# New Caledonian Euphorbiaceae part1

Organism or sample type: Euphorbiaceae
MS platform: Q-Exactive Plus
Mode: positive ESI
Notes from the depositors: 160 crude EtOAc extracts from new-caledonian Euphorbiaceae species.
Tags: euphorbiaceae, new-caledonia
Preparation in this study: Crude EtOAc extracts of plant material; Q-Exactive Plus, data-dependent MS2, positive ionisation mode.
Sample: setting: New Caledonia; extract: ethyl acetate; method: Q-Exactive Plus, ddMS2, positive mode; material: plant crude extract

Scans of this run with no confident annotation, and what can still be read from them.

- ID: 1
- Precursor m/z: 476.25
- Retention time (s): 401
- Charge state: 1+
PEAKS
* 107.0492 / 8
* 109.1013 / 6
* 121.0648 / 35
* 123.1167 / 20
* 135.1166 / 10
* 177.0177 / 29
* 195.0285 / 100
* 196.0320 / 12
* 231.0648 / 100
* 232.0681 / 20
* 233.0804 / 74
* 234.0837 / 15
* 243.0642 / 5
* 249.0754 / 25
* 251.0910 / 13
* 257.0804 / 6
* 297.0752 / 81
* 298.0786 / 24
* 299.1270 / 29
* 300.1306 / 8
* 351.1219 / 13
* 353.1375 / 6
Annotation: Tentative composition C30H35O5+. What was isolated is the M+1 isotope of that ion. Estimated probability 0.70.

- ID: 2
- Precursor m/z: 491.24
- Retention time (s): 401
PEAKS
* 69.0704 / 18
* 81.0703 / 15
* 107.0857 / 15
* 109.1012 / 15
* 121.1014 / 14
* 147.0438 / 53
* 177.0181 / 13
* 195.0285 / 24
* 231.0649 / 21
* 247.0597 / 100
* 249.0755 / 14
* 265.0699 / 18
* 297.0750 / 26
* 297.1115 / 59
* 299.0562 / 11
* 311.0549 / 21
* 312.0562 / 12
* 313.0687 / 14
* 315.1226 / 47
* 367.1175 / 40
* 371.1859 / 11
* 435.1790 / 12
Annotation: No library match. No confident formula. Fragments with one fitting formula: 109.1012 C8H13+, 107.0857 C8H11+, 81.0703 C6H9+, 69.0704 C5H9+.

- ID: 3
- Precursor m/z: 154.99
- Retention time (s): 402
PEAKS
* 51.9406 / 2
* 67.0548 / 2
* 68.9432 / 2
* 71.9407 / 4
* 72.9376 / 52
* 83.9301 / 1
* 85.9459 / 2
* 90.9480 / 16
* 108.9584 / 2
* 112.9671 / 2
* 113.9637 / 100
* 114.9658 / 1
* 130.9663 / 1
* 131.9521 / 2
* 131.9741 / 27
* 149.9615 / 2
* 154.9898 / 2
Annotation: Reads as inorganic or metal-containing ion. Estimated probability 0.80.

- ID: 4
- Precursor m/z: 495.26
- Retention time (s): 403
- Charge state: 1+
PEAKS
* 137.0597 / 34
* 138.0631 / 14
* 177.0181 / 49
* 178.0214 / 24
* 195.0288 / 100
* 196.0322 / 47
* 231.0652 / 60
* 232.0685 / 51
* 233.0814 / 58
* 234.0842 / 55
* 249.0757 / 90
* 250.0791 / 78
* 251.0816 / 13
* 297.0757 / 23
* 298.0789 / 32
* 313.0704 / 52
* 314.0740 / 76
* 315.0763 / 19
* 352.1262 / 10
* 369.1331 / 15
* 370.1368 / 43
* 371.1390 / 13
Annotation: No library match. No confident formula.

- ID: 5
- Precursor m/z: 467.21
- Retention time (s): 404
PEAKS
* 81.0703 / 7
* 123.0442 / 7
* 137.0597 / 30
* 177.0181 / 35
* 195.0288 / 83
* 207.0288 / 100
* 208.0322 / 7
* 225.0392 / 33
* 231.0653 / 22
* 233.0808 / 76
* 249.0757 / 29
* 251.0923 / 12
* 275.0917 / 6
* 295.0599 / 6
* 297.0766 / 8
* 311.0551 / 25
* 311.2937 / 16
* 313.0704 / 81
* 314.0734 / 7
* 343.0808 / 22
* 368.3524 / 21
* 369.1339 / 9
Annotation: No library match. No confident formula. Fragments with one fitting formula: 123.0442 C7H7O2+, 81.0703 C6H9+.

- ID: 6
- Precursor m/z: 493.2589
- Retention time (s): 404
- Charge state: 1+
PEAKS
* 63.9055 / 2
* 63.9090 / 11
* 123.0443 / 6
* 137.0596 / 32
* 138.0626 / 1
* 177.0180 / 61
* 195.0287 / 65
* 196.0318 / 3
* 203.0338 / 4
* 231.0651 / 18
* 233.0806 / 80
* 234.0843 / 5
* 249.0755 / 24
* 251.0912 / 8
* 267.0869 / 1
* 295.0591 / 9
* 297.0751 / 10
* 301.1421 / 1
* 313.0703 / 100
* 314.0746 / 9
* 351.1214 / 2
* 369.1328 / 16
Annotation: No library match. No confident formula. Fragments with one fitting formula: 123.0443 C7H7O2+.

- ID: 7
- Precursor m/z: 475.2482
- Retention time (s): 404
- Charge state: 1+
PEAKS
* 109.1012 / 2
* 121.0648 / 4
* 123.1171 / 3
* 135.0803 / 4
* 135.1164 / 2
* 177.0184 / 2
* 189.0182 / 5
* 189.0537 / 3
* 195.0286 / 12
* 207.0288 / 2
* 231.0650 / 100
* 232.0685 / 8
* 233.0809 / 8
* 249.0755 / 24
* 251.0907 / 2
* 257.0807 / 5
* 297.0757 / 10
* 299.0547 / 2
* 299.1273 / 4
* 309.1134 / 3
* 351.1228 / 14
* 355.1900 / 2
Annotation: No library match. No confident formula.

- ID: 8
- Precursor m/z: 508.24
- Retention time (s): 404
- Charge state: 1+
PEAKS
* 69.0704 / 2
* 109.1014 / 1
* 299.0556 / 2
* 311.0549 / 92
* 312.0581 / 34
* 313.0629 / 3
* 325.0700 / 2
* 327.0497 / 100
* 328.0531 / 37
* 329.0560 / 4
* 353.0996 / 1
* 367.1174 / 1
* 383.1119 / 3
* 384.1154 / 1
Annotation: Ion C30H35O7+, likely [M+H]+ of C30H34O7; structure open. What was isolated is the M+1 isotope of that ion. Estimated probability 0.81.

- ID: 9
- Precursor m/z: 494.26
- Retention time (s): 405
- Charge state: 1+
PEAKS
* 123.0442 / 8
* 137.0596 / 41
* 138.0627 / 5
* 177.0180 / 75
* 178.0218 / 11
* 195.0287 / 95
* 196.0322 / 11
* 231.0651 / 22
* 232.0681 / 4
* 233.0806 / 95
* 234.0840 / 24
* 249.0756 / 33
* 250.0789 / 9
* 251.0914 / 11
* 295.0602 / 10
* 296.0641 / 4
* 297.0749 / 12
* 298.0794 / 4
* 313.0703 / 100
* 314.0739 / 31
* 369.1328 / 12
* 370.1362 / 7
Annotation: Ion C30H37O6+, likely [M+H]+ of C30H36O6; structure open. What was isolated is the M+1 isotope of that ion. Estimated probability 0.83.

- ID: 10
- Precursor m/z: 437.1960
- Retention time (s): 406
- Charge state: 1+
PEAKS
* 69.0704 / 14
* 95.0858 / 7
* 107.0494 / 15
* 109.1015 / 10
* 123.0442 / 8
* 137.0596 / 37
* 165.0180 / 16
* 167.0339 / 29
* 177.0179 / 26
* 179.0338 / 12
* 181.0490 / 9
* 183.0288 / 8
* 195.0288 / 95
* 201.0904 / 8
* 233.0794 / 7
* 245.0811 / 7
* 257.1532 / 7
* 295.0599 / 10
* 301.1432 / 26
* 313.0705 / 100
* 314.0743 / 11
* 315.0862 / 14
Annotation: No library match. No confident formula. Fragments with one fitting formula: 165.0180 C8H5O4+, 123.0442 C7H7O2+, 109.1015 C8H13+, 107.0494 C7H7O+, 95.0858 C7H11+, 69.0704 C5H9+.

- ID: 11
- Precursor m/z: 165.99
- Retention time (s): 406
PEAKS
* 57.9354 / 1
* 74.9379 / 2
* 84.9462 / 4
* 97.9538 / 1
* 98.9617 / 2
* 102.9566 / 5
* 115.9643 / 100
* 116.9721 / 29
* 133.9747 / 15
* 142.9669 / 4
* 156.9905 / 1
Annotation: Reads as inorganic or metal-containing ion. Estimated probability 0.80.

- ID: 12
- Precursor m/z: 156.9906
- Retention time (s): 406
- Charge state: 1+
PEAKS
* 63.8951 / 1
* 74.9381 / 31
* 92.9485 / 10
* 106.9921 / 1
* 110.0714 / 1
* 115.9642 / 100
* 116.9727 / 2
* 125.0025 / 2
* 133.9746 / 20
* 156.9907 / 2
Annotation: Reads as inorganic or metal-containing ion. Estimated probability 0.80.

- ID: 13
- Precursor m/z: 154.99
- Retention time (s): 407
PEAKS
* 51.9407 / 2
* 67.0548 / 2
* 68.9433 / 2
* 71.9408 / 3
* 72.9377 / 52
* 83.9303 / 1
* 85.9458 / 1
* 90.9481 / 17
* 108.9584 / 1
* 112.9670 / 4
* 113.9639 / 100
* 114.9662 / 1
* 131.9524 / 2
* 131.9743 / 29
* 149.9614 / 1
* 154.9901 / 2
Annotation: Reads as inorganic or metal-containing ion. Estimated probability 0.80.

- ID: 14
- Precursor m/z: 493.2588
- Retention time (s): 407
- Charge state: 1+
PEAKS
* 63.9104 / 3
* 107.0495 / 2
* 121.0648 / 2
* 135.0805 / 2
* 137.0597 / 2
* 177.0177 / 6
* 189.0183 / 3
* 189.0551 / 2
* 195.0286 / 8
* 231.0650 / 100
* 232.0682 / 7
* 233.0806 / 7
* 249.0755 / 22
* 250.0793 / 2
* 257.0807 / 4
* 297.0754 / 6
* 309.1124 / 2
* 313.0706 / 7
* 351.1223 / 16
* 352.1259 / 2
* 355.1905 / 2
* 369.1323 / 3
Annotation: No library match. No confident formula.

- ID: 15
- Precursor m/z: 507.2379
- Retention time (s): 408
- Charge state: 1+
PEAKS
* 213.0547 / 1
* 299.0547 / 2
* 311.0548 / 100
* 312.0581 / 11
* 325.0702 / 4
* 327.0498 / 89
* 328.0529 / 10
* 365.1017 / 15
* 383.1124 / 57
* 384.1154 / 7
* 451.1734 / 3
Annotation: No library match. No confident formula.

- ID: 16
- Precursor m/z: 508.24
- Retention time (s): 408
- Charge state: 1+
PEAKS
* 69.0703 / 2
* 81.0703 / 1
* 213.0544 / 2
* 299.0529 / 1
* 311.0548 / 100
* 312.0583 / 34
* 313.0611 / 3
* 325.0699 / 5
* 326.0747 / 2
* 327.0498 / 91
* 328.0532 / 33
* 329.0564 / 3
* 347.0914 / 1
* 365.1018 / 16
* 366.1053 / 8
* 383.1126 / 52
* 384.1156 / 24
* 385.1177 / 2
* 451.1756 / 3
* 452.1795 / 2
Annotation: Ion C30H35O7+, likely [M+H]+ of C30H34O7; structure open. What was isolated is the M+1 isotope of that ion. Estimated probability 0.83.

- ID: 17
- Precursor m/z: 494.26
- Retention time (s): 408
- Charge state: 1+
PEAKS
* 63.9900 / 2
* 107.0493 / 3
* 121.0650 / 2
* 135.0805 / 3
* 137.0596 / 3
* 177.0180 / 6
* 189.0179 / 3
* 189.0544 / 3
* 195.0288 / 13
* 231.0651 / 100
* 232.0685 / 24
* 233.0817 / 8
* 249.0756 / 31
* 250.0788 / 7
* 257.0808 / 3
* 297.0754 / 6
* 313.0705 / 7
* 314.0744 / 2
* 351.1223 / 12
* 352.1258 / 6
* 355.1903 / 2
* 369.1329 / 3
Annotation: Tentative composition C30H37O6+. What was isolated is the M+1 isotope of that ion. Estimated probability 0.66.

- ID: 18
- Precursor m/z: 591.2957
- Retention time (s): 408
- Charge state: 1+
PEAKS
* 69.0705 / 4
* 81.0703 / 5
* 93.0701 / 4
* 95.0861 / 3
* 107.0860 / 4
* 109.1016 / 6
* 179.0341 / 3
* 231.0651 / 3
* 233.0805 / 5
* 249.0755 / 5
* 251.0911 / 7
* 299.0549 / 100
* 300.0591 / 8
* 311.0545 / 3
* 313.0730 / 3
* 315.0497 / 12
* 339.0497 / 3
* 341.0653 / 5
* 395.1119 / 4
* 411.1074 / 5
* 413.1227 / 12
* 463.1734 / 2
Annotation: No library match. No confident formula. Fragments with one fitting formula: 109.1016 C8H13+, 81.0703 C6H9+.

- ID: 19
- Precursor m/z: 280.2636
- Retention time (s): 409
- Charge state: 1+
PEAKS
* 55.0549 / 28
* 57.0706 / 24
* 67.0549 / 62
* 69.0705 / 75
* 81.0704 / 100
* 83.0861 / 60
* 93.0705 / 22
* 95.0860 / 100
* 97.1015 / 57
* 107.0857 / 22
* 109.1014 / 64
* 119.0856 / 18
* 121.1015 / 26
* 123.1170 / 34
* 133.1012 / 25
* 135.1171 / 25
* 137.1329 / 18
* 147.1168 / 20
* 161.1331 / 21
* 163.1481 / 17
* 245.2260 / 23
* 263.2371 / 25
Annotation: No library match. No confident formula. Fragments with one fitting formula: 163.1481 C12H19+, 137.1329 C10H17+, 135.1171 C10H15+, 123.1170 C9H15+, 109.1014 C8H13+, 107.0857 C8H11+, 97.1015 C7H13+, 95.0860 C7H11+, 93.0705 C7H9+, 83.0861 C6H11+, 81.0704 C6H9+, 69.0705 C5H9+, 67.0549 C5H7+.

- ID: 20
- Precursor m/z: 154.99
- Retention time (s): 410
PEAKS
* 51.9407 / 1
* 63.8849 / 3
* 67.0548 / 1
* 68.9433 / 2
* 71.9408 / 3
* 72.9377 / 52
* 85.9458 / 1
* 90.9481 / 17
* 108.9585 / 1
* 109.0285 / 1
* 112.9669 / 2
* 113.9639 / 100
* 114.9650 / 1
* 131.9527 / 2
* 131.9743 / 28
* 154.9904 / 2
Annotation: Reads as inorganic or metal-containing ion. Estimated probability 0.80.

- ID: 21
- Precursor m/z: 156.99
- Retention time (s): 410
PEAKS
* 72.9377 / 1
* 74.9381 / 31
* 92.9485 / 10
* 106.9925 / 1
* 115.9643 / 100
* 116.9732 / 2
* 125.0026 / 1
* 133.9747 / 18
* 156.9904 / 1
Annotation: Reads as inorganic or metal-containing ion. Estimated probability 0.80.

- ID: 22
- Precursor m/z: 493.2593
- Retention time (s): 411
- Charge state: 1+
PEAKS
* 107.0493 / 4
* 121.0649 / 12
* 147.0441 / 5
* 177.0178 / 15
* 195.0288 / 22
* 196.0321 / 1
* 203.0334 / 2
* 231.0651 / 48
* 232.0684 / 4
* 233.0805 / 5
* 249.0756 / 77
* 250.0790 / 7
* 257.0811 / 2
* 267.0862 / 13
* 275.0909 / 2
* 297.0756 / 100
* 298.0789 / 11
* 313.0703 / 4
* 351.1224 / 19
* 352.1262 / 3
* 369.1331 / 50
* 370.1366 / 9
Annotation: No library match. No confident formula. Fragments with one fitting formula: 121.0649 C8H9O+.
